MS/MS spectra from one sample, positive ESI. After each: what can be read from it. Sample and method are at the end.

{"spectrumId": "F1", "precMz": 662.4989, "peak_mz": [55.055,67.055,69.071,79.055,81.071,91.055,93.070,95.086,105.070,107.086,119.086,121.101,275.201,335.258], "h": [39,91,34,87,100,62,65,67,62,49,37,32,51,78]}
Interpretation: Ion formula probably C39H68NO7+. Collision energy 27.5.
Annotated peaks: 55.055 C4H7+ | 67.055 C5H7+ | 69.071 C5H9+ | 79.055 C6H7+ | 81.071 C6H9+ | 91.055 C7H7+ | 93.070 C7H9+ | 95.086 C7H11+ | 105.070 C8H9+ | 107.086 C8H11+ | 119.086 C9H11+ | 121.101 C9H13+ | 275.201 C18H27O2+ | 335.258 C21H35O3+

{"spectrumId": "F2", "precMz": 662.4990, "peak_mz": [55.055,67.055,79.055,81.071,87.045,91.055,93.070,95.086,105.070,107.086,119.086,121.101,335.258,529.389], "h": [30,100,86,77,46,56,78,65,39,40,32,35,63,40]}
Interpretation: Ion formula probably C39H68NO7+. Collision energy 27.5.
Annotated peaks: 55.055 C4H7+ | 67.055 C5H7+ | 79.055 C6H7+ | 81.071 C6H9+ | 87.045 C4H7O2+ | 91.055 C7H7+ | 93.070 C7H9+ | 95.086 C7H11+ | 105.070 C8H9+ | 107.086 C8H11+ | 119.086 C9H11+ | 121.101 C9H13+ | 335.258 C21H35O3+ | 529.389 C33H53O5+ (C6H15NO2 lost)

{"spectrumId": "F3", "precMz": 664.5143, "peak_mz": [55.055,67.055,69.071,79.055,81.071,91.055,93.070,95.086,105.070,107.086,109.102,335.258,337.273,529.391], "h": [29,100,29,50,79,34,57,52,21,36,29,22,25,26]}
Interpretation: Ion formula probably C39H70NO7+. Collision energy 27.5.
Annotated peaks: 55.055 C4H7+ | 67.055 C5H7+ | 69.071 C5H9+ | 79.055 C6H7+ | 81.071 C6H9+ | 91.055 C7H7+ | 93.070 C7H9+ | 95.086 C7H11+ | 105.070 C8H9+ | 107.086 C8H11+ | 109.102 C8H13+ | 335.258 C21H35O3+

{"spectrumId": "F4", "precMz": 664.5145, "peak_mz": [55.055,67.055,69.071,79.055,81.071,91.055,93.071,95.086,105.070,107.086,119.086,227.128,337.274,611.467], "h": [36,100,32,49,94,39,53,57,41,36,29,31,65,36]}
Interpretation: Ion formula probably C39H70NO7+. Collision energy 27.5.
Annotated peaks: 55.055 C4H7+ | 67.055 C5H7+ | 69.071 C5H9+ | 79.055 C6H7+ | 81.071 C6H9+ | 91.055 C7H7+ | 93.071 C7H9+ | 95.086 C7H11+ | 105.070 C8H9+ | 107.086 C8H11+ | 119.086 C9H11+ | 227.128 C12H19O4+ | 337.274 C21H37O3+ | 611.467 C39H63O5+ (2 H2O + NH3 lost)

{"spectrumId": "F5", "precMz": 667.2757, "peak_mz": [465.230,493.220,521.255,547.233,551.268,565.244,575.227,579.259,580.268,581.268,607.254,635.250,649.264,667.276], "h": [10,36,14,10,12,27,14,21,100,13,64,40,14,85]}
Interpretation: Likely formula C37H38N4O8 ([M+H]+, ion C37H39N4O8+). Collision energy 27.5.

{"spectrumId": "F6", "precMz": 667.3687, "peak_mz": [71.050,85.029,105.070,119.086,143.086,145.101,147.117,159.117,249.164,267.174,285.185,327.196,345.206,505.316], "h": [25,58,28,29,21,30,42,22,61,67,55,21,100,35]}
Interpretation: Likely formula C35H54O12 ([M+H]+, ion C35H55O12+). Class: Steroids and steroid derivatives. Collision energy 27.5.
Annotated peaks: 71.050 C4H7O+ | 85.029 C4H5O2+ | 105.070 C8H9+ | 119.086 C9H11+ | 143.086 C11H11+ | 145.101 C11H13+ | 147.117 C11H15+ | 159.117 C12H15+ | 249.164 C19H21+ | 267.174 C19H23O+ | 285.185 C19H25O2+ | 327.196 C21H27O3+ | 345.206 C21H29O4+ | 505.316 C29H45O7+ (C6H10O5 lost)

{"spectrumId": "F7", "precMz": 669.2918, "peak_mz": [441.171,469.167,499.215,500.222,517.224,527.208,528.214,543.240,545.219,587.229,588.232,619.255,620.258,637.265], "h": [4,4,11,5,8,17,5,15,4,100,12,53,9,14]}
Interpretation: Ion formula probably C37H41N4O8+. Class: Tetrapyrroles and derivatives. Collision energy 27.5.
Annotated peaks: 469.167 C29H25O6+ | 499.215 C34H29NO3+• | 500.222 C34H30NO3+ (C3H11N3O5 lost) | 527.208 C32H31O7+ (C5H10N4O lost) | 545.219 C32H33O8+ (C5H8N4 lost) | 587.229 C35H31N4O5+ (C2H10O3 lost) | 619.255 C36H35N4O6+ (CH6O2 lost)

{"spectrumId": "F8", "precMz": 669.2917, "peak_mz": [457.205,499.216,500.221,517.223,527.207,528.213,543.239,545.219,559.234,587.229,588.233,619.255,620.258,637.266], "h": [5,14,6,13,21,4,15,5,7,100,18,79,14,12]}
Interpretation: Ion formula probably C37H41N4O8+. Collision energy 27.5.
Annotated peaks: 499.216 C34H29NO3+• | 517.223 C31H33O7+ (C6H8N4O lost) | 527.207 C32H31O7+ (C5H10N4O lost) | 545.219 C32H33O8+ (C5H8N4 lost) | 587.229 C35H31N4O5+ (C2H10O3 lost) | 619.255 C36H35N4O6+ (CH6O2 lost) | 637.266 C36H37N4O7+ (CH4O lost)

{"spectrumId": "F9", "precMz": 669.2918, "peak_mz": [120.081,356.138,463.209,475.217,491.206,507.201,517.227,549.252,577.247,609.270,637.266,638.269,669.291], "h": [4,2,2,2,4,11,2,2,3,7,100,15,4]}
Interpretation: Neutral losses: CH4O to 637.266. Formula candidates: C37H41N4O8+ (score 0.09, explains 82%). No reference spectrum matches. Collision energy 27.5.

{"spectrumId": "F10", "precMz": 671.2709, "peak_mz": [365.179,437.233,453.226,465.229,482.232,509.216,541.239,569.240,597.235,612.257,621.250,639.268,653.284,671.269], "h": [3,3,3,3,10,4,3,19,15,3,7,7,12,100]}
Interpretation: No formula scored well. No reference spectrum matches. Collision energy 27.5.

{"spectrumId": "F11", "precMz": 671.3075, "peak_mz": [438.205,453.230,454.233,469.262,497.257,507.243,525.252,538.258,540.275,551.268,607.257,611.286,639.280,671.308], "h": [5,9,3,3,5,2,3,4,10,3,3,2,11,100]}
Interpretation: Likely formula C37H42N4O8 ([M+H]+, ion C37H43N4O8+). Class: Tetrapyrroles and derivatives. Collision energy 27.5.
Annotated peaks: 453.230 C28H29N4O2+ | 469.262 C29H33N4O2+ | 507.243 C36H31N2O+ (CH12N2O7 lost) | 525.252 C31H33N4O4+ (C6H10O4 lost) | 551.268 C33H35N4O4+ (C4H8O4 lost) | 607.257 C35H35N4O6+ (C2H8O2 lost) | 611.286 C35H39N4O6+ (C2H4O2 lost) | 671.308 C37H43N4O8+ precursor
Structure candidates for C37H42N4O8 [M+H]+, most likely first: CCC1c2cc3[nH]c(c(C(=O)C(=O)OC)c4nc(cc5[nH]c(cc(n2)C1C)c(C(C)=O)c5C)C(C)C4CCC(=O)OC)c(C(=O)OC)c3C, p=11% | CCc1c(C(=O)OC)c2[nH]c1cc1nc(cc3[nH]c(cc4nc(c2CC(=O)OC)C(CCC(=O)OC)C4C)c(C)c3C=O)C(=O)C1(C)CC, p=8% | none of these, p=81%

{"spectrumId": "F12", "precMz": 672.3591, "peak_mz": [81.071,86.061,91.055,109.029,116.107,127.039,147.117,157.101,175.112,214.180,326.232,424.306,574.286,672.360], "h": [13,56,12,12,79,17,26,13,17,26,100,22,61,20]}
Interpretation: Formula candidates: C33H54NO13+ (score 0.67, explains 93%). If C33H54NO13+: assigned ions: 574.286 C27H44NO12+, 424.306 C24H42NO5+, 326.232 C18H32NO4+, 214.180 C12H24NO2+, 175.112 C12H15O+, 157.101 C12H13+, 147.117 C11H15+, 127.039 C6H7O3+, 109.029 C6H5O2+, 91.055 C7H7+, 81.071 C6H9+. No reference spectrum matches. Collision energy 27.5.

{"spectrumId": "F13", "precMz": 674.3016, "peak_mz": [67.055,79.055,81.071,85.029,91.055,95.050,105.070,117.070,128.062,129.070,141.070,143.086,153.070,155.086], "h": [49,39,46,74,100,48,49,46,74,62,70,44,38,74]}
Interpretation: Formula candidates: C31H48NO15+ (score 0.72, explains 91%). The first would be C31H44O15 as [M+NH4]+. If C31H48NO15+: assigned ions: 155.086 C12H11+, 153.070 C12H9+, 143.086 C11H11+, 141.070 C11H9+, 129.070 C10H9+, 117.070 C9H9+, 105.070 C8H9+, 95.050 C6H7O+, 91.055 C7H7+, 85.029 C4H5O2+, 81.071 C6H9+, 79.055 C6H7+, 67.055 C5H7+. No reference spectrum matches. Collision energy 27.5.

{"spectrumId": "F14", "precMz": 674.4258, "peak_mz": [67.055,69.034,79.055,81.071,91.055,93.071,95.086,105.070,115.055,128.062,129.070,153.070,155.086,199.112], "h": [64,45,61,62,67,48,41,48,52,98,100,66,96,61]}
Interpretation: Ion formula probably C38H60NO9+. Collision energy 27.5.
Annotated peaks: 67.055 C5H7+ | 69.034 C4H5O+ | 79.055 C6H7+ | 81.071 C6H9+ | 91.055 C7H7+ | 93.071 C7H9+ | 95.086 C7H11+ | 105.070 C8H9+ | 115.055 C9H7+ | 128.062 C10H8+• | 129.070 C10H9+ | 153.070 C12H9+ | 155.086 C12H11+ | 199.112 C14H15O+

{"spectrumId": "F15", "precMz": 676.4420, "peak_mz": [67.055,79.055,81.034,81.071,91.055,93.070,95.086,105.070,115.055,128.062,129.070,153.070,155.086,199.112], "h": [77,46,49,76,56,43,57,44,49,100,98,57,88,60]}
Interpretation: Ion formula probably C38H62NO9+. Collision energy 27.5.
Annotated peaks: 67.055 C5H7+ | 79.055 C6H7+ | 81.034 C5H5O+ | 81.071 C6H9+ | 91.055 C7H7+ | 93.070 C7H9+ | 95.086 C7H11+ | 105.070 C8H9+ | 115.055 C9H7+ | 128.062 C10H8+• | 129.070 C10H9+ | 153.070 C12H9+ | 155.086 C12H11+ | 199.112 C14H15O+

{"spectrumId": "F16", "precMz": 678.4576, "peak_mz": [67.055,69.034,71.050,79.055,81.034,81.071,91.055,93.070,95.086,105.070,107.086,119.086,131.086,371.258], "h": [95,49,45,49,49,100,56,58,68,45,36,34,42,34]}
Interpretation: Ion formula probably C38H64NO9+. Collision energy 27.5.
Annotated peaks: 67.055 C5H7+ | 69.034 C4H5O+ | 71.050 C4H7O+ | 79.055 C6H7+ | 81.034 C5H5O+ | 81.071 C6H9+ | 91.055 C7H7+ | 93.070 C7H9+ | 95.086 C7H11+ | 105.070 C8H9+ | 107.086 C8H11+ | 119.086 C9H11+ | 131.086 C10H11+ | 371.258 C24H35O3+

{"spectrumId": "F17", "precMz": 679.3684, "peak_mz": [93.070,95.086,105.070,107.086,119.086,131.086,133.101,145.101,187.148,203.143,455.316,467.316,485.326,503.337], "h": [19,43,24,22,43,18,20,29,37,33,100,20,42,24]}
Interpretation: Likely formula C36H54O12 ([M+H]+, ion C36H55O12+). Collision energy 27.5.
Annotated peaks: 93.070 C7H9+ | 95.086 C7H11+ | 105.070 C8H9+ | 107.086 C8H11+ | 119.086 C9H11+ | 131.086 C10H11+ | 133.101 C10H13+ | 145.101 C11H13+ | 187.148 C14H19+ | 203.143 C14H19O+ | 455.316 C29H43O4+ | 467.316 C30H43O4+ | 503.337 C30H47O6+ (C6H8O6 lost)

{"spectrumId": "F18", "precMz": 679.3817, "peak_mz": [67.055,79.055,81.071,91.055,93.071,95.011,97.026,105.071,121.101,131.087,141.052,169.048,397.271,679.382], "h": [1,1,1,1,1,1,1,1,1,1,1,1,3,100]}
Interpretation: By mass alone: 121.101 C9H13+, 105.071 C8H9+, 91.055 C7H7+, 79.055 C6H7+. Commonly read as 91.055 (benzyl or tropylium), though other structures fit. No formula scored well. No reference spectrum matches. Collision energy 27.5.

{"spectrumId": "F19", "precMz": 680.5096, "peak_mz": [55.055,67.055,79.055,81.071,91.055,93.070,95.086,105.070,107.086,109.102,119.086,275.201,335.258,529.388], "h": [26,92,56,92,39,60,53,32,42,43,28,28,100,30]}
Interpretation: Ion formula probably C39H70NO8+. Collision energy 27.5.
Annotated peaks: 55.055 C4H7+ | 67.055 C5H7+ | 79.055 C6H7+ | 81.071 C6H9+ | 91.055 C7H7+ | 93.070 C7H9+ | 95.086 C7H11+ | 105.070 C8H9+ | 107.086 C8H11+ | 109.102 C8H13+ | 119.086 C9H11+ | 275.201 C18H27O2+ | 335.258 C21H35O3+

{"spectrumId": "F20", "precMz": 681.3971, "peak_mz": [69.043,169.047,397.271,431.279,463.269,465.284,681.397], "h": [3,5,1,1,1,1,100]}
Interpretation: Ion formula probably C38H58NaO9+. Collision energy 27.5.
Annotated peaks: 169.047 C6H10NaO4+ | 397.271 C24H38NaO3+ | 465.284 C24H42NaO7+ | 681.397 C38H58NaO9+ precursor

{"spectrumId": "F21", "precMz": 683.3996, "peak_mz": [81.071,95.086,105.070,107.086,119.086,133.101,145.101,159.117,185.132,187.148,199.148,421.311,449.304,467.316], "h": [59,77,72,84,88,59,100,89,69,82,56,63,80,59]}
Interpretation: By mass alone: 159.117 C12H15+, 145.101 C11H13+, 133.101 C10H13+, 119.086 C9H11+, 107.086 C8H11+, 105.070 C8H9+, 95.086 C7H11+, 81.071 C6H9+. No formula scored well. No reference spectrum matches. Collision energy 27.5.

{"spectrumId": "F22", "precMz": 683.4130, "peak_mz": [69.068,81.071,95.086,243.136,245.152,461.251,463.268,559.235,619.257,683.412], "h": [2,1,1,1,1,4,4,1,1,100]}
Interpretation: Ion formula probably C38H60NaO9+. Collision energy 27.5.
Annotated peaks: 81.071 C6H9+ | 95.086 C7H11+ | 243.136 C14H20NaO2+ | 245.152 C14H22NaO2+ | 461.251 C24H38NaO7+ | 463.268 C24H40NaO7+ | 683.412 C38H60NaO9+ precursor
Structure candidates for C38H60O9 [M+Na]+, most likely first: CC(=O)OC1CCC2(C)C3=C(CCC2C1(C)C)C1(C)CCC(C(C=CCC(C)C)C(=O)OC2OC(CO)C(O)C(O)C2O)C1(C)CC3, p=11% | none of these, p=89%

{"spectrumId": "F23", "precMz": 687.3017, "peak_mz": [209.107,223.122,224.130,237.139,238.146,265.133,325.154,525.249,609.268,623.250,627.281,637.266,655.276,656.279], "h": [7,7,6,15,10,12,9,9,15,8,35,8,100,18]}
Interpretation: Likely formula C37H42N4O9 ([M+H]+, ion C37H43N4O9+). Class: Tetrapyrroles and derivatives. Collision energy 27.5.
Annotated peaks: 209.107 C14H13N2+ | 237.139 C16H17N2+ | 265.133 C17H17N2O+ | 325.154 C19H21N2O3+ | 525.249 C30H37O8+ (C7H6N4O lost) | 609.268 C32H39N3O9+• | 623.250 C35H35N4O7+ (C2H8O2 lost) | 627.281 C35H39N4O7+ (C2H4O2 lost) | 637.266 C36H37N4O7+ (CH6O2 lost) | 655.276 C36H39N4O8+ (CH4O lost)

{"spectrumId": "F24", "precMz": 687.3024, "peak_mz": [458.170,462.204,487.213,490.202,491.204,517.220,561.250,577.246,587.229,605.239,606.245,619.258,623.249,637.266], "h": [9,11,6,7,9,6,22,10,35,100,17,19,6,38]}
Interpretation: Ion formula probably C37H43N4O9+. Collision energy 27.5.
Annotated peaks: 462.204 C26H28N3O5+ | 487.213 C30H31O6+ | 490.202 C32H28NO4+ (C5H15N3O5 lost) | 491.204 C24H31N2O9+ (C13H12N2 lost) | 517.220 C26H33N2O9+ (C11H10N2 lost) | 605.239 C35H33N4O6+ (C2H10O3 lost) | 619.258 C36H35N4O6+ (CH8O3 lost) | 637.266 C36H37N4O7+ (CH6O2 lost)

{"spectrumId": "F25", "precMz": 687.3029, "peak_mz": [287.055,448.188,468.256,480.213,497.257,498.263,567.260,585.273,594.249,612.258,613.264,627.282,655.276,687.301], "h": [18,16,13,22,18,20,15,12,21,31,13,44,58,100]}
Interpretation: Ion formula probably C37H43N4O9+. Collision energy 27.5.
Annotated peaks: 287.055 C15H11O6+ | 448.188 C25H26N3O5+ | 468.256 C31H34NO3+ | 480.213 C26H30N3O6+ | 497.257 C30H33N4O3+ (C7H10O6 lost) | 585.273 C33H37N4O6+ (C4H6O3 lost) | 594.249 C36H36NO7+ (CH7N3O2 lost) | 612.258 C34H36N4O7+• | 627.282 C35H39N4O7+ (C2H4O2 lost) | 655.276 C36H39N4O8+ (CH4O lost) | 687.301 C37H43N4O9+ precursor

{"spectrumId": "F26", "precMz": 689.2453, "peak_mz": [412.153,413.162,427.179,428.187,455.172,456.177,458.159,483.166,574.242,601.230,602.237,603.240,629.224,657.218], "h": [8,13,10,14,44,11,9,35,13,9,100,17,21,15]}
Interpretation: Ion formula probably C35H37N4O11+. Collision energy 27.5.
Annotated peaks: 427.179 C25H23N4O3+ | 428.187 C27H26NO4+ | 574.242 C31H34N4O7+• | 601.230 C32H33N4O8+ (C3H4O3 lost) | 629.224 C33H33N4O9+ (C2H4O2 lost)

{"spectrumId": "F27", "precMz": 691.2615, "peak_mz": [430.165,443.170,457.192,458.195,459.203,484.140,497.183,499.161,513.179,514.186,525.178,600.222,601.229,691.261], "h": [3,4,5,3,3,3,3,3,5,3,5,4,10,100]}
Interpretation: Formula candidates: C35H39N4O11+ (score 0.19, explains 86%). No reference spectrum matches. Collision energy 27.5.

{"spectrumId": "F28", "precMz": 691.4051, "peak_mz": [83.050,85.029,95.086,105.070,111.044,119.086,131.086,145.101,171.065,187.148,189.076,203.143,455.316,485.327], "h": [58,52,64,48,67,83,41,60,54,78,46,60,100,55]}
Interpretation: Likely formula C38H58O11 ([M+H]+, ion C38H59O11+). Class: Prenol lipids. Collision energy 27.5.
Annotated peaks: 83.050 C5H7O+ | 85.029 C4H5O2+ | 95.086 C7H11+ | 105.070 C8H9+ | 111.044 C6H7O2+ | 119.086 C9H11+ | 131.086 C10H11+ | 145.101 C11H13+ | 171.065 C8H11O4+ | 187.148 C14H19+ | 189.076 C8H13O5+ | 203.143 C14H19O+ | 455.316 C29H43O4+ | 485.327 C30H45O5+

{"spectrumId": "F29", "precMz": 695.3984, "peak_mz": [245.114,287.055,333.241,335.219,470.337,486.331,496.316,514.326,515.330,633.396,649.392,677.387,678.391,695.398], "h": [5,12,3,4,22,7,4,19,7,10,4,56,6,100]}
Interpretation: No formula scored well. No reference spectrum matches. Collision energy 27.5.

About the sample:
Species named by the depositors: Platycodon grandiflorus
Instrument: Q Exactive
Project: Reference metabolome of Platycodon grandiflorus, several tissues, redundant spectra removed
